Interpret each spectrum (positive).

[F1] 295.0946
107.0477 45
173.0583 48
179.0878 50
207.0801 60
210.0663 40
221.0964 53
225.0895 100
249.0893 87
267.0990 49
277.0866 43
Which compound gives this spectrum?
Ion formula probably C18H15O4+. Another ion of the same compound would help confirm this. Retention 244 s.

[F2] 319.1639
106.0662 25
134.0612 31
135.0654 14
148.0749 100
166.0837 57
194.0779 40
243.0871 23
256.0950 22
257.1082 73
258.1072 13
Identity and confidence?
Ion formula probably C17H23N2O4+. A better scan would help confirm this. Retention 245 s.

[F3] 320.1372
135.0685 18
148.0741 60
166.0850 16
217.0862 13 C13H13O3+ (C3H6FN3 lost)
243.0929 35 C14H12FN2O+ (C2H7NO2 lost)
245.1060 13 C14H15NO3+•
256.0997 39 C15H13FN2O+•
257.1045 100 C15H15NO3+•
258.1107 26
259.1194 22 C15H17NO3+•
Annotation?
Ion formula probably C16H19FN3O3+. A better scan would help confirm this. Retention 246 s.

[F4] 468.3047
110.0723 96 C5H8N3+
111.0708 7
136.0776 7
156.0773 100 C6H10N3O2+
157.0794 7
166.0838 7
187.1433 7 C9H19N2O2+
213.1561 7
344.1670 8
468.3043 12 C24H42N3O6+ (precursor)
Annotation?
C24H42N3O6+; most likely C24H41N3O6 as [M+H]+. No structure assigned. A better scan would help confirm this. Retention 247 s.

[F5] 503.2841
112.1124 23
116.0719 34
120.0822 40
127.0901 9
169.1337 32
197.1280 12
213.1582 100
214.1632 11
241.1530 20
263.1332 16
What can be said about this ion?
Ion formula probably C26H39N4O6+. The call may need more than this one scan. Retention 250 s.

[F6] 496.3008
104.1081 11 C5H14NO+
184.0729 100 C5H15NO4P+
185.0757 6
266.1514 6 C11H25NO4P+
478.2908 11 C23H45NO7P+ (H2O lost)
What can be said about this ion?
Tentatively the lipid PC 15:0 (C23H46NO8P, [M+H]+). Retention 250 s.

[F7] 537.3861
84.0825 25
129.1025 45 C6H13N2O+
130.0873 29 C6H12NO2+
147.1141 52 C6H15N2O2+
181.0965 72 C9H13N2O2+
182.0998 13
248.1739 100
501.3593 30
519.3795 25 C30H51N2O5+ (H2O lost)
537.3835 31
What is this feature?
Composition C30H53N2O6+; not identified further. A better scan would help confirm this. Retention 252 s.
Structure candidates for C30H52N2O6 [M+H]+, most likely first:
  CC(CCC(=O)NCCCCC(N)C(=O)O)C1CCC2C3C(O)C(O)C4CC(O)CCC4(C)C3CCC12C (in silico) (9%)
  Lys-bMCA, CC(CCC(=O)NC(CCCCN)C(=O)O)C1CCC2C3C(O)C(O)C4CC(O)CCC4(C)C3CCC12C (in silico) (5%)
  other (86%)

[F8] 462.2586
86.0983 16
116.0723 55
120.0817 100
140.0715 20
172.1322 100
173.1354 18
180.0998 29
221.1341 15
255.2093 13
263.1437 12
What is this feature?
Ion formula probably C24H36N3O6+. A better scan would help confirm this. Retention 254 s.

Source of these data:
Organism: Mus musculus
MS platform: maXis 4G
Treatment: glycocholic acid gavage
Material: feces
Extract: methanol-water (7:3)
Project: Bile acids gavage experiment
